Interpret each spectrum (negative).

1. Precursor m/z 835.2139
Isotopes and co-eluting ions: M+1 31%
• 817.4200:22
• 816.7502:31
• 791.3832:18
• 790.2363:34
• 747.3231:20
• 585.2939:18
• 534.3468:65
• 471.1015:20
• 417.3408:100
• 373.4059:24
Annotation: Best ion formula, uncertain: C34H43O24-. Some main peaks are unassigned, so the spectrum may be mixed. Retention time: 35.7 min. Collision energy 35.

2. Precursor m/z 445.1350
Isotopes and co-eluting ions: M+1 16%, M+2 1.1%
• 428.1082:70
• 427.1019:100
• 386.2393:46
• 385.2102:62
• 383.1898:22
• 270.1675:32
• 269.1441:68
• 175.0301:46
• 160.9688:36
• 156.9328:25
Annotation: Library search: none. No confident formula. Precursor loses NH3 to 428.1082. Retention time: 34.7 min. Collision energy 35.

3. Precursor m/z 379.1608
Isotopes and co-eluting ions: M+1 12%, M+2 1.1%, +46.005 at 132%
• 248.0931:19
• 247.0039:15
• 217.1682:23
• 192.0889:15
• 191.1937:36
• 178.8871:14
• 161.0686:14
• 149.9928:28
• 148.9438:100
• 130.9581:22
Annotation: Best ion formula, uncertain: C16H27O10-. This ion alone may not settle the call. Some main peaks are unassigned, so the spectrum may be mixed. Retention time: 36.4 min. Collision energy 35.

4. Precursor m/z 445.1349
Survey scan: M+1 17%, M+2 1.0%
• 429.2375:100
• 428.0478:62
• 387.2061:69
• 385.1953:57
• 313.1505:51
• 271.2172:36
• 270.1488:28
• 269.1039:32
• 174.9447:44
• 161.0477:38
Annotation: Best ion formula, uncertain: C19H25O12-. A better scan would help confirm this. Some main peaks are unassigned, so the spectrum may be mixed. Retention time: 34.9 min. Collision energy 35.

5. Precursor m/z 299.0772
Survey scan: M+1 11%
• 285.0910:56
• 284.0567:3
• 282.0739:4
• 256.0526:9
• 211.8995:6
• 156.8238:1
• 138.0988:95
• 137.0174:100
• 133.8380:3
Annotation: Best ion formula, uncertain: C13H15O8-. May be an in-source fragment. Some main peaks are unassigned, so the spectrum may be mixed. Retention time: 35.5 min. Collision energy 35.

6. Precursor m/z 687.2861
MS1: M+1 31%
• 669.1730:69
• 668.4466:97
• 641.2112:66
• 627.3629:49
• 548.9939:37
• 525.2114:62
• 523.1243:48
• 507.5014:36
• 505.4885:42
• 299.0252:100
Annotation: Best ion formula, uncertain: C32H47O16-. Some main peaks are unassigned, so the spectrum may be mixed. Retention time: 35.6 min. Collision energy 35.

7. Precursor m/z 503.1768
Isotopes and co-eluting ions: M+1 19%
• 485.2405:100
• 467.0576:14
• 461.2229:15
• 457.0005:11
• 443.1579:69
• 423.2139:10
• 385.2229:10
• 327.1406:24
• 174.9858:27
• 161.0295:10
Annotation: Best ion formula, uncertain: C22H31O13-. Some main peaks are unassigned, so the spectrum may be mixed. Retention time: 35.3 min. Collision energy 35.

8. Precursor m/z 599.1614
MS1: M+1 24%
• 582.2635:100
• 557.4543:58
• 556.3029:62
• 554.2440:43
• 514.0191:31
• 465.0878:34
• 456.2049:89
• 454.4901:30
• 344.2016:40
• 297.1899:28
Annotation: Best ion formula, uncertain: C26H31O16-. Some main peaks are unassigned, so the spectrum may be mixed. Retention time: 35.6 min. Collision energy 35.

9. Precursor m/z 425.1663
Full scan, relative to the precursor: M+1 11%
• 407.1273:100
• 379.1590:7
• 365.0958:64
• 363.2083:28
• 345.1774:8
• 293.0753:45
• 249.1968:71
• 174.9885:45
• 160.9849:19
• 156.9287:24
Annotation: Best ion formula, uncertain: C17H29O12-. Some main peaks are unassigned, so the spectrum may be mixed. Retention time: 35.9 min. Collision energy 35.

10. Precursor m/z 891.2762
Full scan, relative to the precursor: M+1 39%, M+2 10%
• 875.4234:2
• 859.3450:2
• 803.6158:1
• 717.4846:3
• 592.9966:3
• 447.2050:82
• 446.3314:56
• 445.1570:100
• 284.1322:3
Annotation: Best ion formula, uncertain: C38H51O24-. A better scan would help confirm this. Retention time: 34.8 min. Collision energy 35.

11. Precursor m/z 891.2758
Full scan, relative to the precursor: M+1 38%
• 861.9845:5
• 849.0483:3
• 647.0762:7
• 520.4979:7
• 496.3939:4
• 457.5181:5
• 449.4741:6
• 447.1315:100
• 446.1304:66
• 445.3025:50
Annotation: Best ion formula, uncertain: C38H51O24-. A better scan would help confirm this. Estimated probability 0.84. Retention time: 34.9 min. Collision energy 35.
Peak assignments: 647.0762 = C24H23O21- | 447.1315 = C22H23O10- | 446.1304 = C33H18O2-•

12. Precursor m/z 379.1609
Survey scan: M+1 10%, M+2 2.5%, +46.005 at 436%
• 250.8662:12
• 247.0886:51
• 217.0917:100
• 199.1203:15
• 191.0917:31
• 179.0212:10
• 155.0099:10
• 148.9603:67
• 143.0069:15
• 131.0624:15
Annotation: Best ion formula, uncertain: C16H27O10-. This ion alone may not settle the call. Some main peaks are unassigned, so the spectrum may be mixed. Retention time: 36.3 min. Collision energy 35.

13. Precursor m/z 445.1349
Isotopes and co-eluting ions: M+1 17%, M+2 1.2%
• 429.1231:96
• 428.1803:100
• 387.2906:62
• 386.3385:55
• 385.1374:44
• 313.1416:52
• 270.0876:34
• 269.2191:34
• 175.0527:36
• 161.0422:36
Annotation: Best ion formula, uncertain: C19H25O12-. A better scan would help confirm this. Some main peaks are unassigned, so the spectrum may be mixed. Retention time: 34.9 min. Collision energy 35.

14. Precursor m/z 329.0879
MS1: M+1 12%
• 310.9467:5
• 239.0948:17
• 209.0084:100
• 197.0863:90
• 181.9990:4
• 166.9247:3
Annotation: Best ion formula, uncertain: C14H17O9-. A better scan would help confirm this. Retention time: 35.4 min. Collision energy 35.

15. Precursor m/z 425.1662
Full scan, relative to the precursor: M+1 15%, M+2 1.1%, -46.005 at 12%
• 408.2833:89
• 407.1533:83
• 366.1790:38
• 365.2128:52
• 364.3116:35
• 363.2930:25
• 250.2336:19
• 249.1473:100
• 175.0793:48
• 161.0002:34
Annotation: Best ion formula, uncertain: C17H29O12-. A better scan would help confirm this. Some main peaks are unassigned, so the spectrum may be mixed. Retention time: 36.2 min. Collision energy 35.

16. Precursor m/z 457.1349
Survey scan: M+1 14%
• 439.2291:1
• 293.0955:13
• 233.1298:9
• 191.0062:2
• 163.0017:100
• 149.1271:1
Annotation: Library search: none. Formula candidates: C14H26N4O11P- (88% of fragment height). Retention time: 36.1 min. Collision energy 35.

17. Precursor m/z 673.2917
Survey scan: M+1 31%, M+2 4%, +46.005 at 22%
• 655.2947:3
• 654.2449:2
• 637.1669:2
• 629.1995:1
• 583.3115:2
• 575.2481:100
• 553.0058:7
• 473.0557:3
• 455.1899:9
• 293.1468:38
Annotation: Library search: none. Formula candidates: C41H41N2O7- (64% of fragment height). Retention time: 36.3 min. Collision energy 35.

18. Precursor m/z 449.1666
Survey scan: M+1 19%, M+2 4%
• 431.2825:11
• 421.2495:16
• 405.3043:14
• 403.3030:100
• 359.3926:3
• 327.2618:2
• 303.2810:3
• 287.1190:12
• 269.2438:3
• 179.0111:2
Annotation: Best ion formula, uncertain: C19H29O12-. A better scan would help confirm this. Some main peaks are unassigned, so the spectrum may be mixed. Retention time: 35.2 min. Collision energy 35.

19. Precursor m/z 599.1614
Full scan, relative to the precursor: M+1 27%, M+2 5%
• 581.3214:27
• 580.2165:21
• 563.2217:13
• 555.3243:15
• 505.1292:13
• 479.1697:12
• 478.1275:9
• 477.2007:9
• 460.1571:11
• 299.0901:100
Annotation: Best ion formula, uncertain: C26H31O16-. A better scan would help confirm this. Retention time: 35.5 min. Collision energy 35.

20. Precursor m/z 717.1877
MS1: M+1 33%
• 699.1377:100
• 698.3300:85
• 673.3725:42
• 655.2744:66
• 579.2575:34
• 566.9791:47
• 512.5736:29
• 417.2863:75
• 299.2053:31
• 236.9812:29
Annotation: Best ion formula, uncertain: C30H37O20-. Some main peaks are unassigned, so the spectrum may be mixed. Retention time: 35.6 min. Collision energy 35.

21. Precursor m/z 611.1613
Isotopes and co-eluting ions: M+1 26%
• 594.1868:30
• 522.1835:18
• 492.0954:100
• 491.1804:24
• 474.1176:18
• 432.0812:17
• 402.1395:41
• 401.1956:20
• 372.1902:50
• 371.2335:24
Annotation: Best ion formula, uncertain: C27H31O16-. A better scan would help confirm this. Retention time: 34.6 min. Collision energy 35.

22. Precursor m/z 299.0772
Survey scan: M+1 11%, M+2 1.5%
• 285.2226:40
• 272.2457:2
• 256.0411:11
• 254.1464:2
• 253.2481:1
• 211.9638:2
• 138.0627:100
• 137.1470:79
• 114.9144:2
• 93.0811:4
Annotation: Best ion formula, uncertain: C13H15O8-. May be an in-source fragment. Some main peaks are unassigned, so the spectrum may be mixed. Retention time: 35.5 min. Collision energy 35.

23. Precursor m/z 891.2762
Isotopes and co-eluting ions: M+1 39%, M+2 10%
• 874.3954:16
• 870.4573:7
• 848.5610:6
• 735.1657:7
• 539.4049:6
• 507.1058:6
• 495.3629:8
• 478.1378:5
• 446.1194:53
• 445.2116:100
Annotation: Best ion formula, uncertain: C38H51O24-. A better scan would help confirm this. Retention time: 34.8 min. Collision energy 35.

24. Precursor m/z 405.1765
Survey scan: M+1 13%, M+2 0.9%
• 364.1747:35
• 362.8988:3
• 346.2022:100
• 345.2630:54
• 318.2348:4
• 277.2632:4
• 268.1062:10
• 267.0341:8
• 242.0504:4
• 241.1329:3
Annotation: Best ion formula, uncertain: C18H29O10-. A better scan would help confirm this. Some main peaks are unassigned, so the spectrum may be mixed. Retention time: 34.6 min. Collision energy 35.

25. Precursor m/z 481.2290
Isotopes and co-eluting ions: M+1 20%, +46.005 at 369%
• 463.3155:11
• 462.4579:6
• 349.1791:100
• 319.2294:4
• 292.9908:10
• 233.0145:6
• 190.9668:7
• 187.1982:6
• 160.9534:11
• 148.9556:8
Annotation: Best ion formula, uncertain: C21H37O12-. A better scan would help confirm this. Some main peaks are unassigned, so the spectrum may be mixed. Retention time: 34.6 min. Collision energy 35.

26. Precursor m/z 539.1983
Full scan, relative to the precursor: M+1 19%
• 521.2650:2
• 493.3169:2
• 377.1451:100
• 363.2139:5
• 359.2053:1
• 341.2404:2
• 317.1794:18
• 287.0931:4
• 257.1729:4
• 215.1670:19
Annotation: Best ion formula, uncertain: C22H35O15-. Estimated probability 0.65. Retention time: 36.1 min. Collision energy 35.
Peak assignments: 377.1451 = C16H25O10- | 287.0931 = C16H15O5-

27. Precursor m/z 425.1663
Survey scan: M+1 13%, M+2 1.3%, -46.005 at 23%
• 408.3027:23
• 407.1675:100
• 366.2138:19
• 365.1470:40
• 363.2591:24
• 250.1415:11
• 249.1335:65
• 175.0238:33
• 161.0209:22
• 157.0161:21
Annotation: Best ion formula, uncertain: C17H29O12-. Some main peaks are unassigned, so the spectrum may be mixed. Retention time: 36.3 min. Collision energy 35.

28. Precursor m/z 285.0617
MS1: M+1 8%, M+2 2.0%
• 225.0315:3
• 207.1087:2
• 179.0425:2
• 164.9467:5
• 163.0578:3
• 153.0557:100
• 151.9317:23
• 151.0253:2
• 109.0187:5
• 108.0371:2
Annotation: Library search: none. Formula candidates: C12H13O8- (36% of fragment height). The first would be C12H14O8 as [M-H]-. Retention time: 35.5 min. Collision energy 35.

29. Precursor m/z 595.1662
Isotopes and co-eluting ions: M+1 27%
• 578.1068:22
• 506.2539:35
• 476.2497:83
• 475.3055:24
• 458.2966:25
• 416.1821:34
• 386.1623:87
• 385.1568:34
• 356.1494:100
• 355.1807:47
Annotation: Best ion formula, uncertain: C27H31O15-. A better scan would help confirm this. Some main peaks are unassigned, so the spectrum may be mixed. Retention time: 36.2 min. Collision energy 35.

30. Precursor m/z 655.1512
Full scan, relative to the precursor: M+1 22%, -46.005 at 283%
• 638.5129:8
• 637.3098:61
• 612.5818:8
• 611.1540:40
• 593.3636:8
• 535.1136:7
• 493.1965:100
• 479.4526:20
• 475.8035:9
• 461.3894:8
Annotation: Best ion formula, uncertain: C28H31O18-. Some main peaks are unassigned, so the spectrum may be mixed. Retention time: 36.2 min. Collision energy 35.

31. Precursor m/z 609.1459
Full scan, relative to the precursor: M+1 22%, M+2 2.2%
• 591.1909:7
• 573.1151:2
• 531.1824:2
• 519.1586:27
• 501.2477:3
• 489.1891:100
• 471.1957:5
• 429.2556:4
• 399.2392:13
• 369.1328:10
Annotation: Ion formula C27H29O16-; adduct and structure open. A better scan would help confirm this. Some main peaks are unassigned, so the spectrum may be mixed. Retention time: 35.8 min. Collision energy 35.

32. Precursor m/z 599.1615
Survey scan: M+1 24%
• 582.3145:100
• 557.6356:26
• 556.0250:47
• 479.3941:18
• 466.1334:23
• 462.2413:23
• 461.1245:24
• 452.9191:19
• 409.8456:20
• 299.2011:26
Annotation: Best ion formula, uncertain: C26H31O16-. Some main peaks are unassigned, so the spectrum may be mixed. Retention time: 35.5 min. Collision energy 35.

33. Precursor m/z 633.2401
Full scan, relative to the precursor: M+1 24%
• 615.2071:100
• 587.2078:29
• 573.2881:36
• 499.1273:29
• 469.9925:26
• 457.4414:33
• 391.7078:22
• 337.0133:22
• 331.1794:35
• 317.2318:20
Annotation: Best ion formula, uncertain: C28H41O16-. A better scan would help confirm this. Some main peaks are unassigned, so the spectrum may be mixed. Retention time: 35.2 min. Collision energy 35.

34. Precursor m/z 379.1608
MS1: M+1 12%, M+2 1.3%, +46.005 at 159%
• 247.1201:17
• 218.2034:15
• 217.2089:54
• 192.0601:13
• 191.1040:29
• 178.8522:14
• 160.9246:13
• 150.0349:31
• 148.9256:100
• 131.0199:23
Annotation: Best ion formula, uncertain: C16H27O10-. This ion alone may not settle the call. Some main peaks are unassigned, so the spectrum may be mixed. Retention time: 36.3 min. Collision energy 35.

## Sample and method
Listed for the study as a whole: Petroselinum crispum, blank sample
Instrument: LTQ-FT (Thermo Fisher Scientific)
Sample metadata: cultivar: Paramount; treatment: greenhouse grown; tissue: shoot; organism: Petroselinum crispum
Title: LC-MS analysis of parsley
Accession: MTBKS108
